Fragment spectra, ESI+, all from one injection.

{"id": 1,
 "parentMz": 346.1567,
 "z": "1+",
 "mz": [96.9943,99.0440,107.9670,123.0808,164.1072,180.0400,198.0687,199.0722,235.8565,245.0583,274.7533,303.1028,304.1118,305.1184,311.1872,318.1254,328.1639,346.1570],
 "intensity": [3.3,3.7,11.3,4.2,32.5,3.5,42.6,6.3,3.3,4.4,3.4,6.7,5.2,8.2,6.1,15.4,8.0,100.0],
 "annotation": ["","C5H7O2+","","","C10H14NO+","","C10H13ClNO+","","","","","C17H18ClNO2+•","","C17H20ClNO2+•","","C18H21ClNO2+ (loss of C2H4)","","precursor"]}
Result: C20H25ClNO2+; most likely C20H24ClNO2 as [M+H]+. No structure assigned. A better scan would help confirm this. Confidence 0.75. RT = 403 s

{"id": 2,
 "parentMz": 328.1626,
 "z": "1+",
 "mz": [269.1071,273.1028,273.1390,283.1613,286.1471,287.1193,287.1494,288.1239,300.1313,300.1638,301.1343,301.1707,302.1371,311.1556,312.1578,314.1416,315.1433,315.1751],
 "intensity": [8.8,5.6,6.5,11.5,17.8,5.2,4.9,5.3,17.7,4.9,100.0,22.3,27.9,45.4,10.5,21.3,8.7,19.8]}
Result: Ion formula probably C20H23O4+. What was isolated is the M+1 isotope of that ion. RT = 404 s

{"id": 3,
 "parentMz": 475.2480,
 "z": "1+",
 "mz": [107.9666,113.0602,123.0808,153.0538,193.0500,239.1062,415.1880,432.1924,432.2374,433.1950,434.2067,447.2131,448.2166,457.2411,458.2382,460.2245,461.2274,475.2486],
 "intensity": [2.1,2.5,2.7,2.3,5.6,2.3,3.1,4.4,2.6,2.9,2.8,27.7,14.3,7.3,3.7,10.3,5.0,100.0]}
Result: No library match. Formula: undetermined. Fragments with one fitting formula: 113.0602 C6H9O2+. RT = 437 s

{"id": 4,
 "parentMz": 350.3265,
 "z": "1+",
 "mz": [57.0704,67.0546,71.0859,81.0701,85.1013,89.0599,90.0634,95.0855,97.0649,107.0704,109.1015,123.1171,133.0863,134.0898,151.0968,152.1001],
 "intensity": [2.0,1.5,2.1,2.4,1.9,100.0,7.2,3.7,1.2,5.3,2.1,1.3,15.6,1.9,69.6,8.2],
 "annotation": ["","","","","","","","","","C4H11O3+","","","","","C6H15O4+",""]}
Result: Tentatively 2-[2-(2-tridecoxyethoxy)ethoxy]ethanol, CCCCCCCCCCCCCOCCOCCOCCO or a related isomer (C19H40O4, [M+NH4]+). Class: Organooxygen compounds. Confidence 0.50. RT = 408 s.
Candidates for C19H40O4 [M+NH4]+, with the chance of each: 50% 2-[2-(2-tridecoxyethoxy)ethoxy]ethanol, CCCCCCCCCCCCCOCCOCCOCCO; 9% 2-[2-(2-tridecan-2-yloxyethoxy)ethoxy]ethanol, CCCCCCCCCCCC(C)OCCOCCOCCO; 41% none of these

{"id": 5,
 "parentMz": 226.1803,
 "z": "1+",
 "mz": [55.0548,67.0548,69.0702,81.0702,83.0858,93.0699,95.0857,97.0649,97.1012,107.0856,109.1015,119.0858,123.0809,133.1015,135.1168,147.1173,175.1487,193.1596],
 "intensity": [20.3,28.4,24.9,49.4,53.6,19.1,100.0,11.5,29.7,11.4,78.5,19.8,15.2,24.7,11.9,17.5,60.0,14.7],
 "annotation": ["C4H7+","C5H7+","C5H9+","C6H9+","C6H11+","C7H9+","C7H11+","C6H9O+","C7H13+","C8H11+","C8H13+","C9H11+","","C10H13+ (loss of C3H11NO2)","C10H15+ (loss of C3H9NO2)","C11H15+ (loss of C2H9NO2)","",""]}
Result: Ion formula probably C13H24NO2+. Confidence 0.85. RT = 443 s

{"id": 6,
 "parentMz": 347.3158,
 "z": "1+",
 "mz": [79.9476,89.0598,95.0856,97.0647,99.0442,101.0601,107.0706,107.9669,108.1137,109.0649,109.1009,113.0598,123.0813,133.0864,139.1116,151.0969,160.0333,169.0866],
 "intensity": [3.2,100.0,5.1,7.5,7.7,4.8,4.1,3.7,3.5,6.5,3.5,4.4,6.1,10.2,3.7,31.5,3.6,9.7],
 "annotation": ["","","C7H11+","C6H9O+","C5H7O2+","C5H9O2+","C4H11O3+","","","C7H9O+","","C6H9O2+","","","","C6H15O4+","",""]}
Result: Tentatively 2-[2-(2-tetradecoxyethoxy)ethoxy]ethanol, CCCCCCCCCCCCCCOCCOCCOCCO or a related isomer (C20H42O4, [M+H]+). Class: Organooxygen compounds. Confidence 0.55. RT = 428 s.
Candidates for C20H42O4 [M+H]+, with the chance of each: 55% 2-[2-(2-tetradecoxyethoxy)ethoxy]ethanol, CCCCCCCCCCCCCCOCCOCCOCCO; 45% none of these

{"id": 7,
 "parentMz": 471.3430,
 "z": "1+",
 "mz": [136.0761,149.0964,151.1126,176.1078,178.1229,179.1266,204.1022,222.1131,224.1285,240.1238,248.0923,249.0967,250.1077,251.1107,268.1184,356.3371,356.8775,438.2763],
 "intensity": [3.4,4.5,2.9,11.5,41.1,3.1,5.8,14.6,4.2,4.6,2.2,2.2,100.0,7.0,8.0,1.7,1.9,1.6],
 "annotation": ["","C10H13O+","","C11H14NO+","C11H16NO+","","C12H14NO2+","C12H16NO3+","C12H18NO3+","C12H18NO4+","","","C13H16NO4+","","","","",""]}
Result: Ion formula probably C25H47N2O6+. This ion alone may not settle the call. Confidence 0.64. RT = 416 s

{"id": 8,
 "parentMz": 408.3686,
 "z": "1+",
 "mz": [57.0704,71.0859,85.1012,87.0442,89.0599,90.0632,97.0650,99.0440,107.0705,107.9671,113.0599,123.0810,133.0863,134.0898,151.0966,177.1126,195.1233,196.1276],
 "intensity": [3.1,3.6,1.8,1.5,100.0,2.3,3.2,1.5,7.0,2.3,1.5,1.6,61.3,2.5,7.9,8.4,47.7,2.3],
 "annotation": ["","","","","","","","","C4H11O3+","","","","","","C6H15O4+","","C8H19O5+",""]}
Result: Tentatively 2-[2-[2-(2-tetradecoxyethoxy)ethoxy]ethoxy]ethanol, CCCCCCCCCCCCCCOCCOCCOCCOCCO or a related isomer (C22H46O5, [M+NH4]+). Class: Organooxygen compounds. Confidence 0.65. RT = 426 s.
Candidates for C22H46O5 [M+NH4]+, with the chance of each: 65% 2-[2-[2-(2-tetradecoxyethoxy)ethoxy]ethoxy]ethanol, CCCCCCCCCCCCCCOCCOCCOCCOCCO; 35% none of these

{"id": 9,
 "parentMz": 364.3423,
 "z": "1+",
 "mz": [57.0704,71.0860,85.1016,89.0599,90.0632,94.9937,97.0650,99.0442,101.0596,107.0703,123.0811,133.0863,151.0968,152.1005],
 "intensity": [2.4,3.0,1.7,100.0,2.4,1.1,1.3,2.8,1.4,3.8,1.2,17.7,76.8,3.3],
 "annotation": ["","","","","","","","","","","","","C6H15O4+",""]}
Result: Tentatively 2-[2-(2-tetradecoxyethoxy)ethoxy]ethanol, CCCCCCCCCCCCCCOCCOCCOCCO or a related isomer (C20H42O4, [M+NH4]+). Class: Organooxygen compounds. Confidence 0.60. RT = 428 s.
Candidates for C20H42O4 [M+NH4]+, with the chance of each: 60% 2-[2-(2-tetradecoxyethoxy)ethoxy]ethanol, CCCCCCCCCCCCCCOCCOCCOCCO; 40% none of these

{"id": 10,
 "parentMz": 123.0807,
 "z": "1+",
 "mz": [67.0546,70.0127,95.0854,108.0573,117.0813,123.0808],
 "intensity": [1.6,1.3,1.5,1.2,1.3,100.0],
 "annotation": ["C5H7+ (loss of C3H4O)","","C7H11+ (loss of CO)","C7H8O+•","",""]}
Result: C8H11O+; most likely C8H10O as [M+H]+. No structure assigned. Confidence 0.72. RT = 410 s.
Candidates for C8H10O [M+H]+, with the chance of each: 26% 4-ethylidene-3-methylcyclopent-2-en-1-one, CC=C1CC(=O)C=C1C; 23% 1-cyclopent-2-en-1-ylprop-2-en-1-one, C=CC(=O)C1C=CCC1; 8% 4-ethyl-2-methylcyclopenta-2,3-dien-1-one, CCC1=C=C(C)C(=O)C1; 43% none of these

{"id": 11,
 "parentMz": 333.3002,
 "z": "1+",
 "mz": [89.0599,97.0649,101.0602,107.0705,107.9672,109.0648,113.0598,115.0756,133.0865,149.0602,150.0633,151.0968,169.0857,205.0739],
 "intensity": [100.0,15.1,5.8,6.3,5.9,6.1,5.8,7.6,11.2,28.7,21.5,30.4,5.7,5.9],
 "annotation": ["","C6H9O+","C5H9O2+","C4H11O3+","","C7H9O+","C6H9O2+","C6H11O2+","","","","C6H15O4+","",""]}
Result: Tentatively 2-[2-(2-tridecoxyethoxy)ethoxy]ethanol, CCCCCCCCCCCCCOCCOCCOCCO or a related isomer (C19H40O4, [M+H]+). Class: Organooxygen compounds. Confidence 0.67. RT = 408 s.
Candidates for C19H40O4 [M+H]+, with the chance of each: 67% 2-[2-(2-tridecoxyethoxy)ethoxy]ethanol, CCCCCCCCCCCCCOCCOCCOCCO; 3% 2-[2-[2-(11-methyldodecoxy)ethoxy]ethoxy]ethanol, CC(C)CCCCCCCCCCOCCOCCOCCO; 30% none of these

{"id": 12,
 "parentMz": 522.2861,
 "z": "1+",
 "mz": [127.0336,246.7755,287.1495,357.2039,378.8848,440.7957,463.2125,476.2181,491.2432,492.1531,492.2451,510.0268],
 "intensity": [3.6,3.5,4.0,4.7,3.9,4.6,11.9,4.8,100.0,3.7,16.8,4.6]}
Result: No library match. Formula: undetermined. Losses from the precursor: CH5N to 491.2432, C3H9N to 463.2125. RT = 417 s

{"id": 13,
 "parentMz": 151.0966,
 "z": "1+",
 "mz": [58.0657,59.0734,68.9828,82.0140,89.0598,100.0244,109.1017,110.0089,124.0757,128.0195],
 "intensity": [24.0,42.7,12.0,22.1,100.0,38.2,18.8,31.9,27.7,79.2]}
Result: [M+H]+ of C6H14O4, probably Triethylene glycol, OCCOCCOCCO. Much of the strong signal is not assigned to this ion. RT = 429 s

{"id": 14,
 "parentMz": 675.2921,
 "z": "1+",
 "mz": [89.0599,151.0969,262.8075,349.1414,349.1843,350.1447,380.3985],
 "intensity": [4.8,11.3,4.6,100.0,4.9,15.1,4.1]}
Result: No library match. Candidate ion formulas, none certain: C37H43N2O10+ (score 0.16, explains 84%). Fragments with one fitting formula: 151.0969 C6H15O4+. RT = 407 s

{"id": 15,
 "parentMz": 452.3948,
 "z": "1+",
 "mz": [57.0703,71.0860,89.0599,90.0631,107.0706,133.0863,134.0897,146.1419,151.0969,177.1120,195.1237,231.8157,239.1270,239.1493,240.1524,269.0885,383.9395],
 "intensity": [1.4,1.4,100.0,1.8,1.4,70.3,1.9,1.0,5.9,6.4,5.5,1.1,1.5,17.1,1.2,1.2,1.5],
 "annotation": ["","","","","","","","","C6H15O4+","","C8H19O5+","","","C10H23O6+","","",""]}
Result: [M+NH4]+ of C24H50O6; probably CCCCCCCCCCCCCCOCCOCCOCCOCCOCCO or a near isomer. Class: Organooxygen compounds. Confidence 0.74. RT = 426 s.
Candidates for C24H50O6 [M+NH4]+, with the chance of each: 74% CCCCCCCCCCCCCCOCCOCCOCCOCCOCCO; 26% none of these

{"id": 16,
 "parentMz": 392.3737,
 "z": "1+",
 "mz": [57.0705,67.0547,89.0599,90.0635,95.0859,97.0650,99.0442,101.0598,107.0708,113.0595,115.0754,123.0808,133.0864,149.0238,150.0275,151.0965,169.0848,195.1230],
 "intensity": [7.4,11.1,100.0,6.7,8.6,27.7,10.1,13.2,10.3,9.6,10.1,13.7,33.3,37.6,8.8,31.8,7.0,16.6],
 "annotation": ["C4H9+","C5H7+","","","C7H11+","C6H9O+","C5H7O2+","C5H9O2+","C4H11O3+","C6H9O2+","C6H11O2+","","","","","C6H15O4+","",""]}
Result: Tentatively 2-[2-(2-hexadecoxyethoxy)ethoxy]ethanol, CCCCCCCCCCCCCCCCOCCOCCOCCO or a related isomer (C22H46O4, [M+NH4]+). A better scan would help confirm this. Confidence 0.59. RT = 428 s.
Candidates for C22H46O4 [M+NH4]+, with the chance of each: 59% 2-[2-(2-hexadecoxyethoxy)ethoxy]ethanol, CCCCCCCCCCCCCCCCOCCOCCOCCO; 41% none of these

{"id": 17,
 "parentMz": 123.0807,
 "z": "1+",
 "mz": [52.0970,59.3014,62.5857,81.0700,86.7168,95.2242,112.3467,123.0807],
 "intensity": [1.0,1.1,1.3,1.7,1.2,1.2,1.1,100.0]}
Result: The ion is C8H11O+. A better scan would help confirm this. RT = 432 s

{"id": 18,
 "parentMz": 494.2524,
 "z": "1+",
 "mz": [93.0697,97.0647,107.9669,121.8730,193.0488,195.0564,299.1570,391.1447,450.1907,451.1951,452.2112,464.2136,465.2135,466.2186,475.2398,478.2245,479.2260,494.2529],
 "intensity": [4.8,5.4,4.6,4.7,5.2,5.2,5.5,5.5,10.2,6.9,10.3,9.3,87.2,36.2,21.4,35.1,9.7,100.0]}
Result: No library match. Formula: undetermined. Fragments with one fitting formula: 97.0647 C6H9O+, 93.0697 C7H9+. RT = 416 s

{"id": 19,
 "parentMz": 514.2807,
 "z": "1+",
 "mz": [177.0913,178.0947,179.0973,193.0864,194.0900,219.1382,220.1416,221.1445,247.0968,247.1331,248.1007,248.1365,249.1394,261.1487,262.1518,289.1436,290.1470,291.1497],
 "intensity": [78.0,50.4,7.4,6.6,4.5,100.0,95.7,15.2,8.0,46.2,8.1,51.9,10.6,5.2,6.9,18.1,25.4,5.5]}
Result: The ion is C29H40NO7+. A better scan would help confirm this. Much of the strong signal is not assigned to this ion. RT = 407 s

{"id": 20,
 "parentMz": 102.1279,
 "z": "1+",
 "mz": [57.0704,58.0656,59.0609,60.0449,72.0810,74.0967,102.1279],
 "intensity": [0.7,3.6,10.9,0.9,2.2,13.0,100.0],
 "annotation": ["C4H9+ (loss of C2H7N)","C3H8N+ (loss of C3H8)","","","C4H10N+ (loss of C2H6)","C4H12N+ (loss of C2H4)","precursor"]}
Result: Tentatively Triethylamine, CCN(CC)CC (C6H15N, [M+H]+). Class: Organonitrogen compounds. Confidence 0.58. RT = 437 s.
Candidates for C6H15N [M+H]+, with the chance of each: 58% Triethylamine, CCN(CC)CC; 4% N,N-dimethylbutylamine, CCCCN(C)C; 3% hexylamine, CCCCCCN; 35% none of these

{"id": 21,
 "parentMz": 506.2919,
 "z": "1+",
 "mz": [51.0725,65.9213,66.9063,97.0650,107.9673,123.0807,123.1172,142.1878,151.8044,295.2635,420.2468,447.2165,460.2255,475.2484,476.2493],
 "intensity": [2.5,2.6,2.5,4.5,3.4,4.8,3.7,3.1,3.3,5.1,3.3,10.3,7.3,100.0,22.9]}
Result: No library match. Candidate ion formulas, none certain: C31H40NO5+ (score 0.19, explains 64%). RT = 438 s

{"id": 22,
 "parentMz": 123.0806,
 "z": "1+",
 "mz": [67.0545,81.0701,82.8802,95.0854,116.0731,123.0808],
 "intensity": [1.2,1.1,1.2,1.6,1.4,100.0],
 "annotation": ["C5H7+ (loss of C3H4O)","C6H9+ (loss of C2H2O)","","C7H11+ (loss of CO)","",""]}
Result: C8H11O+; most likely C8H10O as [M+H]+. No structure assigned. Confidence 0.81. RT = 442 s.
Candidates for C8H10O [M+H]+, with the chance of each: 18% 2,4-dimethyl-7-oxabicyclo[2.2.1]hepta-1(6),2-diene, CC1=CC2(C)CC=C1O2; 15% 1,2,3,5-tetrahydropentalen-2-ol, OC1CC2=CCC=C2C1; 5% 1-methyl-3-oxatricyclo[3.2.1.02,4]oct-2(4)-ene, CC12CCC(C1)C1=C2O1; 3% 3-cyclopentylprop-2-ynal, O=CC#CC1CCCC1; 59% none of these

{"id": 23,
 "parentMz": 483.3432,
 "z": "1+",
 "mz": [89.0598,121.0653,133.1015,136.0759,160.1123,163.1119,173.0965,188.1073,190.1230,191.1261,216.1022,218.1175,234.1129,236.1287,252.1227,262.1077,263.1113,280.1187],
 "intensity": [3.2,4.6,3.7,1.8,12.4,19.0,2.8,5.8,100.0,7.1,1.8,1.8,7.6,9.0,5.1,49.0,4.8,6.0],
 "annotation": ["","C8H9O+","","","C11H14N+","C11H15O+","","C12H14NO+","C12H16NO+","","","","C13H16NO3+","C13H18NO3+","C13H18NO4+","C14H16NO4+","",""]}
Result: Ion formula probably C26H47N2O6+. This ion alone may not settle the call. Confidence 0.76. RT = 426 s

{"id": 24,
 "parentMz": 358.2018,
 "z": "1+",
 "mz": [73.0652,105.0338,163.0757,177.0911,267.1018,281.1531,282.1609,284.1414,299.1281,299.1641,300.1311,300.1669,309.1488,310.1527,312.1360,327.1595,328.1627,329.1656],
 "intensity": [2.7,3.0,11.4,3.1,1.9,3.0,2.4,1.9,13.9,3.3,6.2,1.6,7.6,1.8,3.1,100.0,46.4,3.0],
 "annotation": ["","","C10H11O2+","","","","","","C18H19O4+ (loss of C3H9N)","","","","C20H21O3+ (loss of CH7NO)","","","C20H23O4+ (loss of CH5N)","",""]}
Result: Ion formula probably C21H28NO4+. Confidence 0.62. RT = 404 s

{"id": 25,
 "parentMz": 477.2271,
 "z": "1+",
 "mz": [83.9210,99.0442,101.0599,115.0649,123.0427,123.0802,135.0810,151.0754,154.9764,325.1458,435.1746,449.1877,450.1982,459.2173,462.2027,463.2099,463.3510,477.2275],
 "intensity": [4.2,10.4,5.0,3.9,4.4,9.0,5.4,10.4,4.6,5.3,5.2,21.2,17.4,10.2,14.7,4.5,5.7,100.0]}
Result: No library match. Formula: undetermined. Losses from the precursor: H2O to 459.2173. Fragments with one fitting formula: 135.0810 C9H11O+, 101.0599 C5H9O2+, 99.0442 C5H7O2+. RT = 442 s

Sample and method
Source: Homo sapiens
Acquired on: Q Exactive
Study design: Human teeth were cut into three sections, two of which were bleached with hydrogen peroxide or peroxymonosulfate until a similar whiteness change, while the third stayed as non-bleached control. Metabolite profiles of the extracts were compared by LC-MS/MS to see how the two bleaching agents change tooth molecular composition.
Treatment: peroxymonosulfate bleaching
Method: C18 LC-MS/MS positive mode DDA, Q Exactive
Material: tooth crown (enamel and dentin)
Project: phase 3 300 human teeth samples
Repository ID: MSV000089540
